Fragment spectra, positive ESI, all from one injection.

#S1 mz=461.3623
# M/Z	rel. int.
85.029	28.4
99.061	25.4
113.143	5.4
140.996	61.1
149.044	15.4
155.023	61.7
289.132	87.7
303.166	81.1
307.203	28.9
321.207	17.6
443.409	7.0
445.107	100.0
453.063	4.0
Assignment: Composition C29H49O4+; not identified further. A better scan would help confirm this. Some main peaks are unassigned, so the spectrum may be mixed. Retention 3018 s.

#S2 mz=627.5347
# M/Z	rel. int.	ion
91.054	18.3	C7H7+
93.070	16.8	C7H9+
95.085	34.0	C7H11+
97.065	4.7	C6H9O+
97.101	10.8	C7H13+
105.070	18.9	C8H9+
107.085	8.0	C8H11+
109.101	23.0	C8H13+
111.117	6.0	C8H15+
117.070	7.2	C9H9+
119.086	25.5	C9H11+
121.101	10.9	C9H13+
123.117	10.4	C9H15+
131.086	8.2	C10H11+
133.101	20.2	C10H13+
135.117	5.2	C10H15+
137.133	5.8	C10H17+
143.085	3.7
145.101	6.8	C11H13+
147.117	7.7	C11H15+
157.102	3.7
159.118	3.6
161.133	4.1	C12H17+
171.117	5.9	C13H15+
175.149	4.0	C13H19+
185.133	4.9	C14H17+
203.180	24.0	C15H23+
264.269	8.1
265.272	7.3
267.269	6.1	C18H35O+
269.227	6.3	C20H29+
285.279	3.0
341.306	100.0	C21H41O3+
395.315	10.1	C24H43O4+
627.535	39.6	precursor
Assignment: Tentative composition C41H71O4+. Retention 3032 s.

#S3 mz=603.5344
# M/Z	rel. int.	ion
91.054	2.7	C7H7+
93.070	7.1	C7H9+
95.085	45.1	C7H11+
97.065	4.4	C6H9O+
97.101	19.0	C7H13+
105.070	2.2	C8H9+
107.086	7.8	C8H11+
109.101	30.9	C8H13+
111.117	7.5	C8H15+
119.086	3.7	C9H11+
121.101	17.4	C9H13+
123.117	19.3	C9H15+
133.101	5.8	C10H13+
135.117	16.1	C10H15+
137.133	9.6	C10H17+
139.112	1.7
147.117	5.2	C11H15+
149.133	8.6	C11H17+
151.148	4.2	C11H19+
153.128	1.7
161.133	6.9	C12H17+
163.148	6.6	C12H19+
165.164	2.3	C12H21+
175.148	2.5	C13H19+
177.164	2.1	C13H21+
179.179	3.3	C13H23+
245.227	5.6	C18H29+
247.243	5.6	C18H31+
263.237	5.2	C18H31O+
265.253	10.8	C18H33O+
267.268	4.3	C18H35O+
313.273	4.3
339.290	3.9	C21H39O3+
341.306	32.8	C21H41O3+
395.317	4.0	C24H43O4+
603.535	100.0	precursor
Assignment: Ion C39H71O4+, likely [M+H-H2O]+ of C39H72O5; structure open. Confidence 0.90. Retention 3034 s.

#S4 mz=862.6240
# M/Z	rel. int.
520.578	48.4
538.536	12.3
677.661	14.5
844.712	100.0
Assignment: Composition C46H88NO13+; not identified further. A better scan would help confirm this. Some main peaks are unassigned, so the spectrum may be mixed. Retention 3037 s.

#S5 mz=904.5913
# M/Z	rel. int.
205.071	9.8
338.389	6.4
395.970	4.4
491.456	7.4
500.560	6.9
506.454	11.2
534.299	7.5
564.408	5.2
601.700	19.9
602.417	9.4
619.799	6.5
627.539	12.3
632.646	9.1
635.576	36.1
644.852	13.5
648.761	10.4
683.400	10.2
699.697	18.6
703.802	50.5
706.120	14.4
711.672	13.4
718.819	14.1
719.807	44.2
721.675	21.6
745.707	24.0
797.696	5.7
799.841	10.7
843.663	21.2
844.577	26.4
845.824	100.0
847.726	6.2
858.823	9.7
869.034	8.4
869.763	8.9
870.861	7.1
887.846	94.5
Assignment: Tentative composition C47H87NO13P+. Some main peaks are unassigned, so the spectrum may be mixed. Retention 3040 s.

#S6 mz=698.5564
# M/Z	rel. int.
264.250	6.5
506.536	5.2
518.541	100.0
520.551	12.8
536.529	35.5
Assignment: Composition C40H76NO8+; not identified further. A better scan would help confirm this. Confidence 0.98. Retention 3060 s.

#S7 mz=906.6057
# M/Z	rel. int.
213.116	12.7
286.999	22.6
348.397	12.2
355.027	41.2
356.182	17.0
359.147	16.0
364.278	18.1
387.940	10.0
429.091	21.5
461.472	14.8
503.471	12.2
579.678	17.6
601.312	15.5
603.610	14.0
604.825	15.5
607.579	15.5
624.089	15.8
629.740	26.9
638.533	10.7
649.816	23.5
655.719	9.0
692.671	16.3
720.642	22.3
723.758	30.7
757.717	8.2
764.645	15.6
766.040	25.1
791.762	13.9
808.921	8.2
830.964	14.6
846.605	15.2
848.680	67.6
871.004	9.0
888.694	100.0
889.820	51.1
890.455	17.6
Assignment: Tentative composition C47H89NO13P+. A better scan would help confirm this. Some main peaks are unassigned, so the spectrum may be mixed. Retention 3063 s.

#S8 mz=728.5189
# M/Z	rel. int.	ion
146.982	100.0	C2H5NaO4P+
211.206	3.1
413.207	3.9
441.238	3.8
523.473	54.4	C33H63O4+
545.455	46.9
669.448	13.1	C35H67NaO8P+ (loss of C3H9N)
728.522	3.7	precursor
Assignment: Ion C38H76NNaO8P+, likely [M+Na]+ of C38H76NO8P; structure open. Confidence 0.90. Retention 3071 s.

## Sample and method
Sample origin: Homo sapiens
Acquired on: LTQ Orbitrap Velos
Material: Calu-3 2B4 cells
Time: 18 hours
Method: lipidomics, positive mode
Treatment: mock infection
Dataset: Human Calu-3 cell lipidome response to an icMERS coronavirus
